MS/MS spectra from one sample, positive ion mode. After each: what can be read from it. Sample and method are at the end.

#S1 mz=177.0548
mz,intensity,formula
172.9524,52,
159.0804,9,
153.9368,5,
149.0235,100,C8H5O3+
119.0494,4,C8H7O+
88.0217,9,
Interpretation: Likely formula C10H8O3 ([M+H]+, ion C10H9O3+). tR 4.5 min.
Structure candidates, most likely first: 4-(1,3-dioxol-2-yl)benzaldehyde, O=Cc1ccc(C2OC=CO2)cc1 as [M+H]+ 0.21; Monoethyl phthalate, CCOC(=O)c1ccccc1C(=O)O as [M+H-H2O]+ 0.10; 1a-methyl-7aH-oxireno[2,3-b]chromen-7-one, CC12Oc3ccccc3C(=O)C1O2 as [M+H]+ 0.08; phenoxymethyl prop-2-ynoate, C#CC(=O)OCOc1ccccc1 as [M+H]+ 0.03; none of these 0.58

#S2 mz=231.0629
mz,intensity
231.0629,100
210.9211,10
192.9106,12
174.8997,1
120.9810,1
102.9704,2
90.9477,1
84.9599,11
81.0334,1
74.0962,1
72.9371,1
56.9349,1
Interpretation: Tentative composition C11H12NaO4+. This ion alone may not settle the call. tR 4.5 min.

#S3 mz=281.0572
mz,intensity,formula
281.0572,100,C15H14KO3+ (precursor)
191.9959,2,
189.0310,14,C9H10KO2+
169.0641,3,C12H9O+
168.0571,2,C12H8O+•
146.8222,2,
141.0698,8,C11H9+
98.0772,2,
93.0337,3,C6H5O+
91.0573,3,
65.0389,8,C5H5+
Interpretation: Tentative composition C15H14KO3+. tR 4.5 min.

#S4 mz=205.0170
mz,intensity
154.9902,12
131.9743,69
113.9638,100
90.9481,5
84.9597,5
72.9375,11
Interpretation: Reads as inorganic or metal-containing ion. tR 4.6 min.

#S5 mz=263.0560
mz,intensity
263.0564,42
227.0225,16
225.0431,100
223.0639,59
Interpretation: Reads as siloxane background ion. tR 4.7 min.

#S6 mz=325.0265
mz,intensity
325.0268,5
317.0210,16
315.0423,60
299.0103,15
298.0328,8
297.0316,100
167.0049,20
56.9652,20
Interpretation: Reads as calcium adduct ion (CaC9H17O8S+). tR 4.7 min.

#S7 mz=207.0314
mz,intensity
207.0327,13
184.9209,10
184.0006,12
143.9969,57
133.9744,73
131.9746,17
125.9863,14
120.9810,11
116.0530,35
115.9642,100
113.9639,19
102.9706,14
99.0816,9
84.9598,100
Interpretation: Reads as inorganic or metal-containing ion. tR 4.7 min.

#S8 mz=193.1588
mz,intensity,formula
193.1588,100,C13H21O+ (precursor)
188.9247,31,
175.1483,79,C13H19+
149.1324,15,C11H17+
135.0441,72,
133.1013,23,C10H13+
119.0858,24,C9H11+
111.9685,15,
109.1012,21,C8H13+
107.0857,17,C8H11+
95.0856,38,C7H11+
93.0699,21,C7H9+
81.0701,24,C6H9+
58.0656,19,
Interpretation: Likely formula C13H20O ([M+H]+, ion C13H21O+). tR 4.8 min.

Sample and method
MS platform: Q Exactive
Preparation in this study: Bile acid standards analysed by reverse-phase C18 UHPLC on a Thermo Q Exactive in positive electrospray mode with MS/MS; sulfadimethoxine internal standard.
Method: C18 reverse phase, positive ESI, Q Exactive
Run type: standard
Dataset: ONR Primary Bile acids
